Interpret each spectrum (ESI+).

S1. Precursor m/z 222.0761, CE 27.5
55.0545	220
56.9650	1020
98.9751	4318
116.9857	6210
120.0806	1379 <C8H10N+>
120.9787	190
130.0650	9999 <C9H8N+>
132.0442	1770 <C8H6NO+>
134.9963	7260
138.9891	240
140.0018	150
148.0756	2519 <C9H10NO+>
153.0069	2020
158.0124	1200
158.0599	2900 <C10H8NO+>
176.0229	350
176.0704	4108 <C10H10NO2+>
177.0068	170
222.0757	480 <C11H12NO4+ (precursor)>
Interpretation: C11H12NO4+; most likely C11H11NO4 as [M+H]+. No structure assigned.

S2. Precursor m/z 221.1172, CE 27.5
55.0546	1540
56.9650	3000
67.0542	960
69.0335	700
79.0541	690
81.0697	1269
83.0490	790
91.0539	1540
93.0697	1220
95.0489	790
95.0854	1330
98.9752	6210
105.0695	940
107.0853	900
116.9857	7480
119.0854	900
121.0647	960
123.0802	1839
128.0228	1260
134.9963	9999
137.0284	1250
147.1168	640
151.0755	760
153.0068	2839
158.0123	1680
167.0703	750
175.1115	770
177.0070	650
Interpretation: Best ion formula, uncertain: C13H17O3+. Some main peaks are unassigned, so the spectrum may be mixed.

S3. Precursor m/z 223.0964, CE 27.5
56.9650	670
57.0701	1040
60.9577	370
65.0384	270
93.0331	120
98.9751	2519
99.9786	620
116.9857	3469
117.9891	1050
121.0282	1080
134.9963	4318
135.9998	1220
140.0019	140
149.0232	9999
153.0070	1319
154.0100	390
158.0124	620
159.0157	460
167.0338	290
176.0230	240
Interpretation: C12H15O4+; most likely C12H14O4 as [M+H]+. No structure assigned. Some main peaks are unassigned, so the spectrum may be mixed.

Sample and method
Species named by the depositors: Triticum aestivum
MS platform: Q Exactive
Project: Reference metabolome of Triticum aestivum, several tissues, redundant spectra removed
